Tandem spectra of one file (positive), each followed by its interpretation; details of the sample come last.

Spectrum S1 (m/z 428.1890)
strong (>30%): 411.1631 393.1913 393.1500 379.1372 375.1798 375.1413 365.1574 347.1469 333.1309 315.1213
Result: Likely formula C20H26O9 ([M+NH4]+, ion C20H30NO9+). tR 5.2 min.
Fragment ions: 411.1631 C20H27O9+ (NH3 lost) | 379.1372 C19H23O8+ (CH7NO lost) | 375.1413 C20H23O7+ (2 H2O + NH3 lost) | 365.1574 C19H25O7+ (CH5NO2 lost) | 347.1469 C19H23O6+ (CH7NO3 lost) | 333.1309 C18H21O6+ (C2H9NO3 lost) | 315.1213 C18H19O5+

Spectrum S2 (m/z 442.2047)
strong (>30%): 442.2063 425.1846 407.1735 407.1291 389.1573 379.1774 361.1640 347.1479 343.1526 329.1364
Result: Likely formula C21H28O9 ([M+NH4]+, ion C21H32NO9+). tR 5.2 min.

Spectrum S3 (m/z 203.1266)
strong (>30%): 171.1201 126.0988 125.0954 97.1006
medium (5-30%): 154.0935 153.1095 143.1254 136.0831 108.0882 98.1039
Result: The ion is C10H19O4+. Much of the strong signal is not assigned to this ion. tR 5.2 min.

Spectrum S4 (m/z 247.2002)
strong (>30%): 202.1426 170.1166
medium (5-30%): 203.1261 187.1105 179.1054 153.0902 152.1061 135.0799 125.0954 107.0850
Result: Formula candidates: C12H27N2O3+ (score 0.36, explains 64%). Losses from the precursor: C2H7N to 202.1426. tR 5.2 min.

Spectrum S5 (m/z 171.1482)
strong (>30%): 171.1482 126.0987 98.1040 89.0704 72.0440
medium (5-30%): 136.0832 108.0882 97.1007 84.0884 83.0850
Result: Likely formula C9H18N2O ([M+H]+, ion C9H19N2O+). tR 5.3 min.
Fragment ions: 171.1482 precursor | 97.1007 C7H13+ (C2H6N2O lost) | 89.0704 C3H9N2O+ (C6H10 lost) | 83.0850 C6H11+ (C3H8N2O lost) | 72.0440 C3H6NO+ (C6H13N lost)

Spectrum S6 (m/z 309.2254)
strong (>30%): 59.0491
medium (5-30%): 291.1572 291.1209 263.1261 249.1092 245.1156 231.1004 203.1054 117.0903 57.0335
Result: Tentatively PPG (5), CC(O)COC(C)COC(C)COC(C)COC(C)CO or a related isomer (C15H32O6, [M+H]+). Likely class: Organooxygen compounds. tR 5.4 min.
Chance of each structure for C15H32O6 [M+H]+: PPG (5), CC(O)COC(C)COC(C)COC(C)COC(C)CO 43% | CC(O)COC(C)COCC(C)OCC(C)OCC(C)O 8% | 2-[2-(2-hydroxypropoxy)propoxy]-7-methyloctane-1,5,7-triol, CC(O)COC(C)COC(CO)CCC(O)CC(C)(C)O 3% | not listed 46%
Fragment ions: 117.0903 C6H13O2+ | 59.0491 C3H7O+ | 57.0335 C3H5O+

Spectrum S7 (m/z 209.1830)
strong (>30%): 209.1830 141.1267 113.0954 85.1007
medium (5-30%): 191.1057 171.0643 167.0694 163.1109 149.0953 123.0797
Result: Unassigned. tR 5.4 min.

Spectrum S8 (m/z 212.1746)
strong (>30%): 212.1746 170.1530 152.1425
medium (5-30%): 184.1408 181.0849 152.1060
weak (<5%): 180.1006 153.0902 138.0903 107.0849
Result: Likely formula C11H21N3O ([M+H]+, ion C11H22N3O+). tR 5.4 min.
Fragment ions: 212.1746 precursor | 170.1530 C10H20NO+ (CH2N2 lost) | 152.1425 C10H18N+ (CH4N2O lost) | 152.1060 C9H14NO+ (C2H8N2 lost)

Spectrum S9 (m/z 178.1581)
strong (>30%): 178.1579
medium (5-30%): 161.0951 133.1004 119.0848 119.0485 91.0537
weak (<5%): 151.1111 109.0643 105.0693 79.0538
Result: Likely formula C12H19N ([M+H]+, ion C12H20N+). tR 5.4 min.
Fragment ions: 178.1579 precursor | 133.1004 C10H13+ (C2H7N lost) | 119.0848 C9H11+ (C3H9N lost) | 105.0693 C8H9+ (C4H11N lost) | 91.0537 C7H7+ (C5H13N lost) | 79.0538 C6H7+ (C6H13N lost)

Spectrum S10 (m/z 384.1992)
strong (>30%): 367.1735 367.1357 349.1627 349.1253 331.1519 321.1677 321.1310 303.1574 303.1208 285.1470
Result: Formula candidates: C19H30NO7+ (score 0.85, explains 84%). Top candidate: [M+NH4]+ of C19H26O7. If C19H30NO7+: fragments: 367.1735 C19H27O7+, 349.1627 C19H25O6+, 331.1519 C19H23O5+, 321.1677 C18H25O5+, 321.1310 C17H21O6+, 303.1574 C18H23O4+, 303.1208 C17H19O5+, 285.1470 C18H21O3+. Losses from the precursor: NH3 to 367.1735, H2O + NH3 to 349.1627. tR 5.5 min.

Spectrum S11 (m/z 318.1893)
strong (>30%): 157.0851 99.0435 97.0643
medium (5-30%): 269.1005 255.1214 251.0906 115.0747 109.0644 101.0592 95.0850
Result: Likely formula C15H24O6 ([M+NH4]+, ion C15H28NO6+). tR 5.6 min.
Fragment ions: 255.1214 C13H19O5+ (C2H9NO lost) | 157.0851 C8H13O3+ | 115.0747 C6H11O2+ | 109.0644 C7H9O+ | 101.0592 C5H9O2+ | 99.0435 C5H7O2+ | 97.0643 C6H9O+ | 95.0850 C7H11+

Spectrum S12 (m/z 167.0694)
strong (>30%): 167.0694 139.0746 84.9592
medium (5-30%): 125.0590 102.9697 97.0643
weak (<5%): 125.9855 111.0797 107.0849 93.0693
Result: Tentative composition C9H11O3+. tR 5.6 min.
Chance of each structure for C9H10O3 [M+H]+: 3,5-Dimethoxybenzaldehyde, COc1cc(C=O)cc(OC)c1 28% | not listed 72%
Fragment ions: 167.0694 precursor | 139.0746 C8H11O2+ (CO lost) | 125.0590 C7H9O2+ (C2H2O lost) | 97.0643 C6H9O+ (C3H2O2 lost)

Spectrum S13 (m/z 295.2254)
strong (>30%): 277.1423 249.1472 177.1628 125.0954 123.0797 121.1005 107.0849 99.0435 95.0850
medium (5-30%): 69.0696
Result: Likely formula C18H30O3 ([M+H]+, ion C18H31O3+). tR 5.6 min.
Fragment ions: 177.1628 C13H21+ | 125.0954 C8H13O+ | 123.0797 C8H11O+ | 107.0849 C8H11+ | 99.0435 C5H7O2+ | 95.0850 C7H11+ | 69.0696 C5H9+

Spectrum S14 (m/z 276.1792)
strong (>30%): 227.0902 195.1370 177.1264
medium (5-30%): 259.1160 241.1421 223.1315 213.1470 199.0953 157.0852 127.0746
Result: Likely formula C13H22O5 ([M+NH4]+, ion C13H26NO5+). tR 5.6 min.
Fragment ions: 241.1421 C13H21O4+ (H2O + NH3 lost) | 223.1315 C13H19O3+ (2 H2O + NH3 lost) | 213.1470 C12H21O3+ (CH5NO2 lost) | 199.0953 C10H15O4+ (C3H11NO lost) | 195.1370 C12H19O2+ (CH7NO3 lost) | 177.1264 C12H17O+ (CH9NO4 lost) | 157.0852 C8H13O3+ | 127.0746 C7H11O2+

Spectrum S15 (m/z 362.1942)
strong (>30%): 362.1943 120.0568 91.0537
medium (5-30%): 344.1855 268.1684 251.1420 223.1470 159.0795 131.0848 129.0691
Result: Likely formula C20H27NO5 ([M+H]+, ion C20H28NO5+). tR 5.7 min.
Fragment ions: 362.1943 precursor | 268.1684 C18H22NO+ (C2H6O4 lost) | 251.1420 C18H19O+ | 223.1470 C17H19+ | 159.0795 C11H11O+ | 131.0848 C10H11+ | 129.0691 C10H9+ | 120.0568 C8H8O+• | 91.0537 C7H7+

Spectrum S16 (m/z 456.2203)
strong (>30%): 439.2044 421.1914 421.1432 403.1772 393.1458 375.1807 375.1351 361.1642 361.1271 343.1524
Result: The ion is C22H34NO9+. This scan alone may not settle the call. tR 5.7 min.

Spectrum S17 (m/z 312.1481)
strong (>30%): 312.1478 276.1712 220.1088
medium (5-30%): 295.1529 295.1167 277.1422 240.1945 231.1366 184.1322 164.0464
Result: Losses from the precursor: HCl to 276.1712. tR 5.8 min.

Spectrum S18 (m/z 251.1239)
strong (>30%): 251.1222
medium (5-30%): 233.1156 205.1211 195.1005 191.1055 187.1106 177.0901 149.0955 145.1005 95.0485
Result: Low-mass fragments fit 95.0485 C6H7O+. tR 5.9 min.

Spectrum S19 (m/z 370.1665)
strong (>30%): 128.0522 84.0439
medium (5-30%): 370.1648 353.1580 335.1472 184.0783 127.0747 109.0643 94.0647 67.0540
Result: Likely formula C18H27NO5S ([M+H]+, ion C18H28NO5S+). tR 6.0 min.
Fragment ions: 370.1648 precursor | 184.0783 C9H14NOS+ | 128.0522 C6H10NS+ | 127.0747 C7H11O2+ | 109.0643 C7H9O+ | 94.0647 C6H8N+ | 84.0439 C4H6NO+ | 67.0540 C5H7+

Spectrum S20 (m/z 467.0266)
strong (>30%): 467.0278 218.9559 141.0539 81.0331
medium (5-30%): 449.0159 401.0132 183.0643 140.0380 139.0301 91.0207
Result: Losses from the precursor: H2O to 449.0159. Low-mass fragments fit 141.0539 C7H9O3+, 81.0331 C5H5O+. tR 6.2 min.

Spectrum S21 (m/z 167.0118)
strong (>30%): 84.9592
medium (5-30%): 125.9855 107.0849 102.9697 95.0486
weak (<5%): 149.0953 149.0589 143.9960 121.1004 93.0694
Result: Likely inorganic or metal-containing ion. tR 6.2 min.

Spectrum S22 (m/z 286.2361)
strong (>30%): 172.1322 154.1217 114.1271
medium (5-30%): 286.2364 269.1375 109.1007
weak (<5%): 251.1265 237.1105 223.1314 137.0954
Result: Likely formula C16H31NO3 ([M+H]+, ion C16H32NO3+). tR 6.3 min.
Fragment ions: 286.2364 precursor | 172.1322 C9H18NO2+ | 154.1217 C9H16NO+ | 114.1271 C7H16N+ | 109.1007 C8H13+

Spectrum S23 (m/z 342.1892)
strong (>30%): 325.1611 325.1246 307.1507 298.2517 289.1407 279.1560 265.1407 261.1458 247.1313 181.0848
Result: Likely formula C17H24O6 ([M+NH4]+, ion C17H28NO6+). tR 6.3 min.

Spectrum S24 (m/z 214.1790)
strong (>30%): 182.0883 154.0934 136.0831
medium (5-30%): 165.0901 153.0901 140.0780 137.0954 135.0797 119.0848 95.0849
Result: Likely formula C12H20O2 ([M+NH4]+, ion C12H24NO2+). Much of the strong signal is not assigned to this ion. tR 6.4 min.

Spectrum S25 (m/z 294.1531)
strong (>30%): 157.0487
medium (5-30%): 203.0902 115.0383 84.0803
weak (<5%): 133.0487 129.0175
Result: Likely Triethyl citrate, CCOC(=O)CC(O)(CC(=O)OCC)C(=O)OCC (C12H20O7, [M+NH4]+). tR 6.4 min.
Chance of each structure for C12H20O7 [M+NH4]+: Triethyl citrate, CCOC(=O)CC(O)(CC(=O)OCC)C(=O)OCC 88% | not listed 12%
Fragment ions: 203.0902 C9H15O5+ (C3H9NO2 lost) | 157.0487 C7H9O4+ | 133.0487 C5H9O4+ | 129.0175 C5H5O4+ | 115.0383 C5H7O3+

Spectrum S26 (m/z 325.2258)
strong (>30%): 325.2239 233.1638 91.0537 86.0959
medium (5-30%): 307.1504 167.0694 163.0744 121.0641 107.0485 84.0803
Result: Likely Denatonium, CC[N+](CC)(CC(=O)Nc1c(C)cccc1C)Cc1ccccc1 (C21H29N2O, [M]+). tR 6.4 min.
Chance of each structure for C21H29N2O [M]+: Denatonium, CC[N+](CC)(CC(=O)Nc1c(C)cccc1C)Cc1ccccc1 85% | not listed 15%
Fragment ions: 325.2239 precursor | 233.1638 C14H21N2O+ (C7H8 lost) | 121.0641 C8H9O+ | 107.0485 C7H7O+ | 91.0537 C7H7+ benzyl/tropylium | 86.0959 C5H12N+ | 84.0803 C5H10N+

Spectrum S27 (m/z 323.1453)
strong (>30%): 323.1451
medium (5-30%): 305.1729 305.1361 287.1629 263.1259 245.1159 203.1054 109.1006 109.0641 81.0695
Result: Tentative composition C15H24NaO6+. Another ion of the same compound would help confirm this. tR 6.4 min.
Fragment ions: 323.1451 precursor | 263.1259 C15H19O4+ (H5NaO2 lost) | 245.1159 C15H17O3+ (H7NaO3 lost) | 203.1054 C13H15O2+ | 109.1006 C8H13+ | 109.0641 C7H9O+ | 81.0695 C6H9+

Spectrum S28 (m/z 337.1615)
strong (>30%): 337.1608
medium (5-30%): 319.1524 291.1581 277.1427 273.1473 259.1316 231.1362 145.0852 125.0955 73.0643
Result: Tentative composition C18H25O6+. Another ion of the same compound would help confirm this. tR 6.5 min.
Fragment ions: 337.1608 precursor | 319.1524 C18H23O5+ (H2O lost) | 291.1581 C17H23O4+ (CH2O2 lost) | 277.1427 C16H21O4+ (C2H4O2 lost) | 273.1473 C17H21O3+ (CH2O2 + H2O lost) | 259.1316 C16H19O3+ (C2H6O3 lost) | 231.1362 C15H19O2+ | 145.0852 C7H13O3+ | 125.0955 C8H13O+ | 73.0643 C4H9O+

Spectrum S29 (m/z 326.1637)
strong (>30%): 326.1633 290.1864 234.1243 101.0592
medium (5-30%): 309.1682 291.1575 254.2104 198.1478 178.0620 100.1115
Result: Losses from the precursor: HCl to 290.1864. Low-mass fragments fit 101.0592 C5H9O2+, 100.1115 C6H14N+. tR 6.6 min.

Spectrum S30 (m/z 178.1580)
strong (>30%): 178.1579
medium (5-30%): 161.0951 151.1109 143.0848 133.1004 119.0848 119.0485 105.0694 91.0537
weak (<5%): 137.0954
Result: Likely formula C12H19N ([M+H]+, ion C12H20N+). tR 6.7 min.
Fragment ions: 178.1579 precursor | 133.1004 C10H13+ (C2H7N lost) | 119.0848 C9H11+ (C3H9N lost) | 105.0694 C8H9+ (C4H11N lost) | 91.0537 C7H7+ (C5H13N lost)

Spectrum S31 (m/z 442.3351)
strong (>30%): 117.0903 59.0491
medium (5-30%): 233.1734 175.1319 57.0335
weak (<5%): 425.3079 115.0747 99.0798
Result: Likely PPG (7), CC(O)COC(C)COC(C)COC(C)COC(C)COC(C)COC(C)CO (C21H44O8, [M+NH4]+). Likely class: Organooxygen compounds. tR 6.8 min.
Chance of each structure for C21H44O8 [M+NH4]+: PPG (7), CC(O)COC(C)COC(C)COC(C)COC(C)COC(C)COC(C)CO 86% | CC(O)COCC(C)OCC(C)OCC(C)OCC(C)OCC(C)OCC(C)O 3% | not listed 11%
Fragment ions: 425.3079 C21H45O8+ (NH3 lost) | 233.1734 C12H25O4+ | 175.1319 C9H19O3+ | 117.0903 C6H13O2+ | 59.0491 C3H7O+ | 57.0335 C3H5O+

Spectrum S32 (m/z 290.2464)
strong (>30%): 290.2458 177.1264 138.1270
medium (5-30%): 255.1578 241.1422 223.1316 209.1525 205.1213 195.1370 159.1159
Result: The ion is C19H32NO+. tR 6.9 min.

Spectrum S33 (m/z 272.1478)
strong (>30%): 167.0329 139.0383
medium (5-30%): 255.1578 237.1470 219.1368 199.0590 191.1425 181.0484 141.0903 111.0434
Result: Likely formula C13H18O5 ([M+NH4]+, ion C13H22NO5+). Much of the strong signal is not assigned to this ion. tR 6.9 min.

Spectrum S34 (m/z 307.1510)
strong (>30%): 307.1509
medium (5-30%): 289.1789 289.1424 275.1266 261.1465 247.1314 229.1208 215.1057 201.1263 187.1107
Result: The ion is C17H23O5+. tR 6.9 min.
Chance of each structure for C17H22O5 [M+H]+: Tenulin, CC1CC2OC(=O)C3(C)C2C(OC3(C)O)C2(C)C(=O)C=CC12 12% | not listed 88%
Fragment ions: 307.1509 precursor | 289.1424 C17H21O4+ (H2O lost) | 275.1266 C16H19O4+ (CH4O lost) | 261.1465 C16H21O3+ (CH2O2 lost) | 247.1314 C15H19O3+ (C2H4O2 lost) | 229.1208 C15H17O2+ (C2H6O3 lost) | 215.1057 C14H15O2+ (C3H8O3 lost) | 201.1263 C14H17O+ | 187.1107 C13H15O+

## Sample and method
Listed for the study as a whole: environmental samples, Synechococcus
Instrument: Q Exactive Plus
Preparation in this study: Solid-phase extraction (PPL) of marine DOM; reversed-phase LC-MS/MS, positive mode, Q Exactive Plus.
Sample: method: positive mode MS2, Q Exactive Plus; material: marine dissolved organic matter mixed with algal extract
Study: DOM Inter-Laboratory-LCMS-2021-Lab030
Tags: DOM, Interlab study
